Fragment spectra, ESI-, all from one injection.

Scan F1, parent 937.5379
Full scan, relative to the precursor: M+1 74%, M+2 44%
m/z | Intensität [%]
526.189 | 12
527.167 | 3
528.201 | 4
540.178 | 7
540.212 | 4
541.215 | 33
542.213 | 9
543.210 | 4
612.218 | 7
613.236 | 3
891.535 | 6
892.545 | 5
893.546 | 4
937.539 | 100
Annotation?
Precursor loses CO2 to 893.546, CH2O2 to 891.535. RT 5.7 min. Collision energy 20.

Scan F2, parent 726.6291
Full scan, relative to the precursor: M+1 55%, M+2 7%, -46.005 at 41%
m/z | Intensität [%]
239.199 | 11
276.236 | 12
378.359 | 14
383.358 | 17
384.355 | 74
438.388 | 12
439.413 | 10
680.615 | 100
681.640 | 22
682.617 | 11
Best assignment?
Composition C43H84NO7-; not identified further. Some main peaks are unassigned, so the spectrum may be mixed. RT 5.7 min. Collision energy 20.

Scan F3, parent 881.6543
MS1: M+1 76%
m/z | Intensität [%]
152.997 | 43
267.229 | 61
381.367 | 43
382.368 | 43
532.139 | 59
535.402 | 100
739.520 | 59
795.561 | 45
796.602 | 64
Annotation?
Tentative composition C54H89O9-. A better scan would help confirm this. RT 5.7 min. Collision energy 20.

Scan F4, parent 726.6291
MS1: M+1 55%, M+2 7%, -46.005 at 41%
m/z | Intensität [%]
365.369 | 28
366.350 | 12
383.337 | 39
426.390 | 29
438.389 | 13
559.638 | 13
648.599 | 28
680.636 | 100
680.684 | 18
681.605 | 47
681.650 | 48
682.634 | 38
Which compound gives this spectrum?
Tentative composition C43H84NO7-. RT 5.7 min. Collision energy 20.

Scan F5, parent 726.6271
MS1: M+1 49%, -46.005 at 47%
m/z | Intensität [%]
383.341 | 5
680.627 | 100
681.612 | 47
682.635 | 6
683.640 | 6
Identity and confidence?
Composition C43H84NO7-; not identified further. A better scan would help confirm this. RT 5.7 min. Collision energy 20.

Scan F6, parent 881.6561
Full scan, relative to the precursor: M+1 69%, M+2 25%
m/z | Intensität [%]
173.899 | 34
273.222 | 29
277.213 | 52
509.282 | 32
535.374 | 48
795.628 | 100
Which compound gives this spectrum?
Tentative composition C54H89O9-. RT 5.7 min. Collision energy 20.

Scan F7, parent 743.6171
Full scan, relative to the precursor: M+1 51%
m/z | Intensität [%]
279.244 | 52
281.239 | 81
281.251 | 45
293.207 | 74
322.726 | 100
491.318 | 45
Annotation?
Tentative composition C47H83O6-. A better scan would help confirm this. Some main peaks are unassigned, so the spectrum may be mixed. RT 5.7 min. Collision energy 20.

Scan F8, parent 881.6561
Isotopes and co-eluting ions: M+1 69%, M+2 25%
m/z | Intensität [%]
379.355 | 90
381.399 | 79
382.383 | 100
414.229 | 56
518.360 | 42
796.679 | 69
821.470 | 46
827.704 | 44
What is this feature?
[M+HCOO]- of C53H88O7; probably CCC=CCC=CCC=CCCCCCCCC(=O)OCC1OC(OC2CCC3(C)C(=CCC4C3CCC3(C)C(C(C)CCC(CC)C(C)C)CCC43)C2)C(O)C(O)C1O or a near isomer. A better scan would help confirm this. (p = 0.73). RT 5.7 min. Collision energy 20.
Chance of each structure for C53H88O7 [M+HCOO]-: CCC=CCC=CCC=CCCCCCCCC(=O)OCC1OC(OC2CCC3(C)C(=CCC4C3CCC3(C)C(C(C)CCC(CC)C(C)C)CCC43)C2)C(O)C(O)C1O: 28%; not listed: 72%
Annotated peaks: m/z 379.355 C25H47O2-

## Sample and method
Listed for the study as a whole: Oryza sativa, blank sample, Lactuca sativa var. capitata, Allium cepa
MS platform: Waters Xevo G2 Q-Tof
Run details: growth med: soil (promix and vermiculite); cultivar: Shimasanngo; tissue: leaf, stem; organism: Momordica charantia var. pavel
Data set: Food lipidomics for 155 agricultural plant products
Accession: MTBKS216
